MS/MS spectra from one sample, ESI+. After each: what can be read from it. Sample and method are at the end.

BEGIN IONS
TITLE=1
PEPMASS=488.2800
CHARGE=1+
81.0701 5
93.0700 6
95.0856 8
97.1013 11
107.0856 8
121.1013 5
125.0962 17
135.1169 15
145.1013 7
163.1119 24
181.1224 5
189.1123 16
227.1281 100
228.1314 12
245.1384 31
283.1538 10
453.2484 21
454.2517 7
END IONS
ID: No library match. No confident formula. Small ions: 145.1013 C11H13+, 135.1169 C10H15+, 107.0856 C8H11+, 97.1013 C7H13+, 95.0856 C7H11+, 93.0700 C7H9+. Elutes at 3.3 min.

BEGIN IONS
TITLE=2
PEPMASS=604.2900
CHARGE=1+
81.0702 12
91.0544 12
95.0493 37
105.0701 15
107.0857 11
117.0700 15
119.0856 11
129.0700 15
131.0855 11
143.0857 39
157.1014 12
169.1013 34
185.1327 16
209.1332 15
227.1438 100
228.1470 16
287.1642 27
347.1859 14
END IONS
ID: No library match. Tentative formulas, best first: C35H42NO8+ (score 0.10, explains 95%). Small ions: 169.1013 C13H13+, 157.1014 C12H13+, 143.0857 C11H11+, 131.0855 C10H11+, 129.0700 C10H9+, 119.0856 C9H11+, 117.0700 C9H9+, 107.0857 C8H11+, 105.0701 C8H9+, 91.0544 C7H7+, 81.0702 C6H9+. Elutes at 3.4 min.

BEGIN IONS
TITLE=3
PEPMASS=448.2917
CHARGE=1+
67.0547 8 C5H7+
81.0701 15 C6H9+
83.0858 14 C6H11+
97.1013 21 C7H13+
107.0857 9 C8H11+
123.1169 35 C9H15+
125.0962 35 C8H13O+
133.0649 20 C9H9O+
133.1013 15 C10H13+
171.1020 9 C9H15O3+
187.1330 25 C10H19O3+
189.1123 33 C9H17O4+
227.1281 100 C12H19O4+
228.1316 13
243.1592 28 C13H23O4+
245.1384 42 C12H21O5+
413.2539 56 C22H37O7+ (loss of H2O + NH3)
414.2572 15
END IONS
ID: Best ion formula, uncertain: C22H42NO8+. Elutes at 3.4 min.

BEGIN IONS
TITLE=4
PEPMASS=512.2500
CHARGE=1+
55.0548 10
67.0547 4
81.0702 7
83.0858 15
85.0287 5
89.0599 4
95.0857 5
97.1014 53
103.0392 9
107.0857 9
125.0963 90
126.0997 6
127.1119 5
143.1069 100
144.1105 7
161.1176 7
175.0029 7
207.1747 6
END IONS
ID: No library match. Tentative formulas, best first: C25H38NO10+ (score 0.38, explains 93%). Small ions: 107.0857 C8H11+, 103.0392 C4H7O3+, 97.1014 C7H13+, 83.0858 C6H11+, 81.0702 C6H9+, 55.0548 C4H7+. Elutes at 3.4 min.

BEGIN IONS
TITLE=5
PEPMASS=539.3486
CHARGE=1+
81.0702 84 C6H9+
83.0858 36 C6H11+
93.0701 52 C7H9+
95.0857 80 C7H11+
97.1014 32 C7H13+
107.0858 70 C8H11+
109.1014 100 C8H13+
119.0858 56 C9H11+
121.1013 61 C9H13+
123.1170 43 C9H15+
125.0964 48 C8H13O+
133.1015 52 C10H13+
135.1170 72 C10H15+
145.1014 32 C11H13+
147.1170 48 C11H15+
159.1173 39 C12H15+
161.1329 36 C12H17+
423.3632 76
END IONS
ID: Best ion formula, uncertain: C30H52O6P+. Elutes at 3.4 min.

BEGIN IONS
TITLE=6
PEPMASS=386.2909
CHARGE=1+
55.0548 4 C4H7+
60.0813 19 C3H10N+
67.0547 12 C5H7+
69.0703 4 C5H9+
81.0702 18 C6H9+
83.0858 24 C6H11+
85.0287 18 C4H5O2+
95.0857 66 C7H11+
96.0890 5
97.1014 8 C7H13+
109.1014 58 C8H13+
110.1048 5
123.1170 12 C9H15+
144.1021 6 C7H14NO2+
165.1641 19 C12H21+
183.1747 23 C12H23O+
327.2171 4 C18H31O5+ (loss of C3H9N)
386.2908 100 C21H40NO5+ precursor
END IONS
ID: Likely formula C21H39NO5 ([M+H]+, ion C21H40NO5+). Elutes at 3.4 min.

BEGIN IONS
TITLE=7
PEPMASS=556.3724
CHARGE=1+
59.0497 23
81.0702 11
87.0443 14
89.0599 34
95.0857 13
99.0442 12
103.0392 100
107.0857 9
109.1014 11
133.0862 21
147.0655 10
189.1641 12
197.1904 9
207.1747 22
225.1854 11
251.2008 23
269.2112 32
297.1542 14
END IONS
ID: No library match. No confident formula. Small ions: 109.1014 C8H13+, 107.0857 C8H11+, 103.0392 C4H7O3+, 95.0857 C7H11+, 89.0599 C4H9O2+, 87.0443 C4H7O2+, 81.0702 C6H9+, 59.0497 C3H7O+. Elutes at 3.4 min.

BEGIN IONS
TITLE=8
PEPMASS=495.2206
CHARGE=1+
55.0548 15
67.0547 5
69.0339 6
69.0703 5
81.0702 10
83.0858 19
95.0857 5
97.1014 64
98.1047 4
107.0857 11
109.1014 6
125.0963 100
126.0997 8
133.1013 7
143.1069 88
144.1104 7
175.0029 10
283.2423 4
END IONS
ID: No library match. Tentative formulas, best first: C25H35O10+ (score 0.17, explains 90%); C20H35N2O12+ (score 0.14, explains 87%). Small ions: 133.1013 C10H13+, 109.1014 C8H13+, 107.0857 C8H11+, 97.1014 C7H13+, 95.0857 C7H11+, 83.0858 C6H11+, 81.0702 C6H9+, 69.0703 C5H9+, 69.0339 C4H5O+, 55.0548 C4H7+. Elutes at 3.4 min.

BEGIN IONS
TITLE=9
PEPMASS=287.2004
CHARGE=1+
55.0549 17 C4H7+
57.0705 11 C4H9+
69.0703 25 C5H9+
81.0702 17 C6H9+
83.0858 41 C6H11+
93.0702 14 C7H9+ (loss of C12H18O2)
95.0857 18 C7H11+ (loss of C12H16O2)
97.0650 47 C6H9O+ (loss of C13H18O)
97.1013 15 C7H13+ (loss of C12H14O2)
100.1123 14
109.0650 20 C7H9O+ (loss of C12H18O)
118.1228 63
173.1328 33 C13H17+ (loss of C6H10O2)
191.1068 13 C12H15O2+ (loss of C7H12)
205.1228 11 C13H17O2+ (loss of C6H10)
269.1907 14 C19H25O+ (loss of H2O)
270.2427 28
287.2005 100 C19H27O2+ precursor
END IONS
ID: Best ion formula, uncertain: C19H27O2+. Elutes at 3.4 min.

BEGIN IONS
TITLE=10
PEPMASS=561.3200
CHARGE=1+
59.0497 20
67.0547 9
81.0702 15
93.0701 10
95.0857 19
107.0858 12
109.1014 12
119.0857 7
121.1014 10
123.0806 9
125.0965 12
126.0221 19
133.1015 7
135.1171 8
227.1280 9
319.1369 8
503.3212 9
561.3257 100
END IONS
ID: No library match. Tentative formulas, best first: C28H50O9P+ (score 0.23, explains 96%). Small ions: 135.1171 C10H15+, 133.1015 C10H13+, 125.0965 C8H13O+, 121.1014 C9H13+, 119.0857 C9H11+, 109.1014 C8H13+, 107.0858 C8H11+, 95.0857 C7H11+, 93.0701 C7H9+, 81.0702 C6H9+, 67.0547 C5H7+, 59.0497 C3H7O+. Elutes at 3.4 min.

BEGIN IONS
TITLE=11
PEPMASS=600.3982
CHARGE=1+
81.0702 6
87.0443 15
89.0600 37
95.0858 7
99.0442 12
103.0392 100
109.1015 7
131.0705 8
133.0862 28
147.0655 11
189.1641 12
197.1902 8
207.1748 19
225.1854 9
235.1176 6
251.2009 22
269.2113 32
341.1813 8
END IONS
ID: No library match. No confident formula. Small ions: 109.1015 C8H13+, 103.0392 C4H7O3+, 95.0858 C7H11+, 89.0600 C4H9O2+, 87.0443 C4H7O2+, 81.0702 C6H9+. Elutes at 3.4 min.

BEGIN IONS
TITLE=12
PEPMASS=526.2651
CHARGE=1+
85.0287 12 C4H5O2+
109.1014 4 C8H13+
113.0234 9 C5H5O3+
131.0340 5 C5H7O4+
141.0184 45 C6H5O4+
159.0291 8 C6H7O5+
163.0757 5 C10H11O2+
165.0913 9 C10H13O2+
191.1069 50 C12H15O2+
192.1103 5
205.1226 51 C13H17O2+
206.1260 6
217.1229 11 C14H17O2+
245.1538 21 C16H21O2+
287.2004 100 C19H27O2+
288.2038 20
463.2332 43 C25H35O8+ (loss of CH5NO2)
464.2367 13
END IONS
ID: Likely formula C26H36O10 ([M+NH4]+, ion C26H40NO10+). Class: Prenol lipids. Elutes at 3.4 min.

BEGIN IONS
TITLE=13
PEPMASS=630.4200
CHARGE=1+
69.0703 28 C5H9+
81.0702 30 C6H9+
89.0599 53 C4H9O2+
95.0857 26 C7H11+
107.0856 17 C8H11+
109.1014 30 C8H13+
121.1014 18 C9H13+
127.1119 35 C8H15O+
133.0862 36 C6H13O3+
135.1171 18 C10H15+
141.0185 38 C6H5O4+
147.1170 17 C11H15+
161.1328 16 C12H17+
255.2111 19 C19H27+
365.3210 49
383.3315 100
384.3348 27
400.3302 29
END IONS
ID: Likely formula C33H56O10 ([M+NH4]+, ion C33H60NO10+). Elutes at 3.4 min.

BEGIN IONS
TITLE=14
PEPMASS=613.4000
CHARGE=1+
81.0702 76 C6H9+
93.0700 32 C7H9+
95.0857 60 C7H11+
107.0857 42 C8H11+
109.1014 66 C8H13+
121.1013 38 C9H13+
127.1120 52 C8H15O+
135.1171 41 C10H15+
141.0184 64 C6H5O4+
147.1171 36 C11H15+
161.1329 40 C12H17+
189.1642 32 C14H21+
215.1799 36 C16H23+
365.3208 58
383.3315 100 C27H43O+
384.3342 33
385.3479 32 C27H45O+
399.3268 55 C27H43O2+
END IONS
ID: Best ion formula, uncertain: C33H57O10+. Elutes at 3.4 min.

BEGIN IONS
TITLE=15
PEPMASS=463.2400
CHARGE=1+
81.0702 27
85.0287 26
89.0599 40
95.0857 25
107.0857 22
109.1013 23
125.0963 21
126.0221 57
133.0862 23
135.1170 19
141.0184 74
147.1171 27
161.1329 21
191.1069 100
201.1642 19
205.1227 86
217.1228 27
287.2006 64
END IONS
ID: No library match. No confident formula. Small ions: 161.1329 C12H17+, 147.1171 C11H15+, 135.1170 C10H15+, 109.1013 C8H13+, 107.0857 C8H11+, 95.0857 C7H11+, 89.0599 C4H9O2+, 85.0287 C4H5O2+, 81.0702 C6H9+. Elutes at 3.5 min.

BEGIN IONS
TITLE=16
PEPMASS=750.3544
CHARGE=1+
83.0494 20 C5H7O+
91.0544 26 C7H7+
93.0701 22 C7H9+
95.0493 100 C6H7O+
105.0701 16 C8H9+
117.0700 22 C9H9+
129.0701 19 C10H9+
131.0857 21 C10H11+
143.0858 18 C11H11+
155.0859 14 C12H11+
167.0858 23 C13H11+
169.1014 24 C13H13+
195.1171 57 C15H15+
211.1485 34 C16H19+
235.1488 18 C18H19+
253.1590 88 C18H21O+
254.1626 16
313.1796 58 C20H25O3+
END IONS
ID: Likely formula C34H52O17 ([M+NH4]+, ion C34H56NO17+). Elutes at 3.5 min.

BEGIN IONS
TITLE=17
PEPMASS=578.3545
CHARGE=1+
55.0548 29 C4H7+
59.0497 29 C3H7O+
83.0858 66 C6H11+
97.1014 61 C7H13+
107.0857 24 C8H11+
111.0806 36 C7H11O+
125.0963 100 C8H13O+
157.0863 22 C8H13O3+
171.1018 21 C9H15O3+
175.0968 44 C8H15O4+
189.1124 82 C9H17O4+
213.1124 53 C11H17O4+
227.1281 100 C12H19O4+
245.1383 37 C12H21O5+
355.2122 39 C19H31O6+
373.2227 50 C19H33O7+
387.2382 32 C20H35O7+ (loss of C8H17NO4)
401.2176 29 C20H33O8+ (loss of C8H19NO3)
END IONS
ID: Best ion formula, uncertain: C28H52NO11+. Elutes at 3.5 min.

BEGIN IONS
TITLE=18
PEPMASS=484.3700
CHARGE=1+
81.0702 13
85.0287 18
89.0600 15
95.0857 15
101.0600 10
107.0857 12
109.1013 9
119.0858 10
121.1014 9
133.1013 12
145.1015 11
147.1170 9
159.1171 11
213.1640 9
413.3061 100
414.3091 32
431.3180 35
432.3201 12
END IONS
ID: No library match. No confident formula. Small ions: 159.1171 C12H15+, 147.1170 C11H15+, 145.1015 C11H13+, 133.1013 C10H13+, 121.1014 C9H13+, 119.0858 C9H11+, 109.1013 C8H13+, 107.0857 C8H11+, 95.0857 C7H11+, 89.0600 C4H9O2+, 85.0287 C4H5O2+, 81.0702 C6H9+. Elutes at 3.5 min.

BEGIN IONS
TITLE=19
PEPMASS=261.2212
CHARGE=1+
67.0548 14 C5H7+ (loss of C13H22O)
69.0704 18 C5H9+ (loss of C13H20O)
81.0702 27 C6H9+ (loss of C12H20O)
84.0446 17
93.0700 15 C7H9+ (loss of C11H20O)
95.0857 22 C7H11+ (loss of C11H18O)
107.0857 12 C8H11+ (loss of C10H18O)
109.1015 12 C8H13+ (loss of C10H16O)
119.0859 12 C9H11+ (loss of C9H18O)
121.1013 17 C9H13+ (loss of C9H16O)
127.0756 77
135.1170 12 C10H15+ (loss of C8H14O)
145.1013 11 C11H13+ (loss of C7H16O)
147.1172 14 C11H15+ (loss of C7H14O)
163.1121 33 C11H15O+ (loss of C7H14)
241.1329 11
243.2112 32 C18H27+ (loss of H2O)
261.2213 100 C18H29O+ precursor
END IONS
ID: Ion formula C18H29O+; adduct and structure open. Elutes at 3.5 min.

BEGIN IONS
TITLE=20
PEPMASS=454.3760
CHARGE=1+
55.0548 12 C4H7+
57.0705 18 C4H9+
69.0703 44 C5H9+
81.0701 15 C6H9+
83.0858 26 C6H11+
89.0599 100 C4H9O2+
95.0857 19 C7H11+
97.1014 30 C7H13+
109.1013 15 C8H13+
111.1170 36 C8H15+
125.1327 15 C9H17+
133.0861 73 C6H13O3+
149.0602 13 C9H9O2+
177.1125 12 C8H17O4+
239.1493 54 C10H23O6+
245.1176 18
289.1435 13
419.3373 34 C23H47O6+ (loss of H2O + NH3)
END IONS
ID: Likely formula C23H48O7 ([M+NH4]+, ion C23H52NO7+). Elutes at 3.5 min.

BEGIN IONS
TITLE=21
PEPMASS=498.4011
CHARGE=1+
55.0548 13 C4H7+
57.0705 15 C4H9+
69.0703 47 C5H9+
81.0702 17 C6H9+
83.0858 27 C6H11+
89.0599 100 C4H9O2+
95.0857 19 C7H11+
97.1014 35 C7H13+
107.0856 9 C8H11+
109.1013 16 C8H13+
111.1170 30 C8H15+
125.0964 21 C8H13O+
125.1326 12 C9H17+
133.0861 57 C6H13O3+
143.1069 23 C8H15O2+
177.1127 19 C8H17O4+
283.1751 32 C12H27O7+
463.3636 22 C25H51O7+ (loss of H2O + NH3)
END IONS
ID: [M+NH4]+ of C25H52O8; a weak lead is CCCCCCCCCCCOCCOCCOCCOCCOCCOCCOCCO or something close to it. Elutes at 3.5 min.
Chance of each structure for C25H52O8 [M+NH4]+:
- CCCCCCCCCCCC(O)COCCOCCOCCOCCOCCOCCO (in silico) 10%
- CCCCCCCCCCCOCCOCCOCCOCCOCCOCCOCCO 4%
- not listed 86%

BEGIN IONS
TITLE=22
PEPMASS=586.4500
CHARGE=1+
55.0548 10 C4H7+
57.0705 11 C4H9+
69.0703 34 C5H9+
81.0702 15 C6H9+
83.0858 20 C6H11+
87.0443 9 C4H7O2+
89.0599 100 C4H9O2+
95.0857 16 C7H11+
97.1014 25 C7H13+
107.0857 8 C8H11+
109.1013 12 C8H13+
111.1170 21 C8H15+
123.1169 8 C9H15+
125.1326 8 C9H17+
133.0861 63 C6H13O3+
177.1126 20 C8H17O4+
371.2278 11 C16H35O9+
551.4158 9 C29H59O9+ (loss of H2O + NH3)
END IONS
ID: [M+NH4]+ of C29H60O10; a weak lead is CCCCCCCCCCCOCCOCCOCCOCCOCCOCCOCCOCCOCCO or something close to it. Elutes at 3.5 min.
Chance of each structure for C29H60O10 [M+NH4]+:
- CCCCCCCCCCCC(O)COCCOCCOCCOCCOCCOCCOCCOCCO (in silico) 11%
- CCCCCCCCCCCOCCOCCOCCOCCOCCOCCOCCOCCOCCO 5%
- not listed 84%

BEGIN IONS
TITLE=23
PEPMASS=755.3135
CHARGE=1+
79.0546 41 C6H7+
81.0701 62 C6H9+
83.0494 55 C5H7O+
87.0443 41 C4H7O2+
89.0598 100 C4H9O2+
91.0546 58 C7H7+
93.0699 66 C7H9+
95.0494 87 C6H7O+
95.0858 49 C7H11+
105.0702 53 C8H9+
117.0701 41 C9H9+
129.0699 38 C10H9+
131.0859 77 C10H11+
133.0859 57 C6H13O3+
143.0858 40 C11H11+
169.1016 38 C13H13+
195.1167 65 C15H15+
253.1592 57 C18H21O+
END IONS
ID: Best ion formula, uncertain: C34H52NaO17+. This ion alone may not settle the call. Elutes at 3.5 min.

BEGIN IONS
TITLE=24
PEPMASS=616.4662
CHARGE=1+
57.0341 7 C3H5O+
59.0497 100 C3H7O+
115.0756 5 C6H11O2+
117.0912 35 C6H13O2+
175.1333 14 C9H19O3+
233.1750 5 C12H25O4+
END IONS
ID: Likely PPG (10), CC(O)COC(C)COC(C)COC(C)COC(C)COC(C)COC(C)COC(C)COC(C)COC(C)CO (C30H62O11, [M+NH4]+). Class: Organooxygen compounds. Elutes at 3.5 min.
Chance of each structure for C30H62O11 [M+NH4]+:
- PPG (10), CC(O)COC(C)COC(C)COC(C)COC(C)COC(C)COC(C)COC(C)COC(C)COC(C)CO 80%
- CC(O)COC(C)COC(C)COC(C)COC(C)COCC(C)OCC(C)OCC(C)OCC(C)OCC(C)O 6%
- not listed 14%

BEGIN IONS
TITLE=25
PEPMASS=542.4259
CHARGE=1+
55.0548 10 C4H7+
57.0704 12 C4H9+
69.0703 34 C5H9+
81.0702 13 C6H9+
83.0858 22 C6H11+
89.0599 100 C4H9O2+
95.0857 17 C7H11+
97.1014 23 C7H13+
107.0857 12 C8H11+
109.1013 15 C8H13+
111.1170 23 C8H15+
123.1170 8 C9H15+
125.0963 11 C8H13O+
125.1327 8 C9H17+
133.0861 67 C6H13O3+
177.1126 17 C8H17O4+
327.2014 19 C14H31O8+
507.3893 11 C27H55O8+ (loss of H2O + NH3)
END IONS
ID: Likely formula C27H56O9 ([M+NH4]+, ion C27H60NO9+). Class: Organooxygen compounds. Elutes at 3.5 min.
Chance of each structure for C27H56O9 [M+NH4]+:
- CCCCCCCCCCCC(O)COCCOCCOCCOCCOCCOCCOCCO (in silico) 9%
- CCCCCCCCCCCCOCOCCOCCOCCOCCOCCOCCOCCO 5%
- not listed 86%

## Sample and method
Organism or sample type: Homo sapiens
Mass spectrometer: Q Exactive
Study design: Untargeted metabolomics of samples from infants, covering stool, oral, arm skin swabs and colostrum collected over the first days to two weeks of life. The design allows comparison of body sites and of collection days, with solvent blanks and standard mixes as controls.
Time: day 5
Method: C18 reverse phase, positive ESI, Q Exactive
Material: feces
Extract: ethanol-water (9:1)
Tags: SEED, untargeted metabolomics, fecal
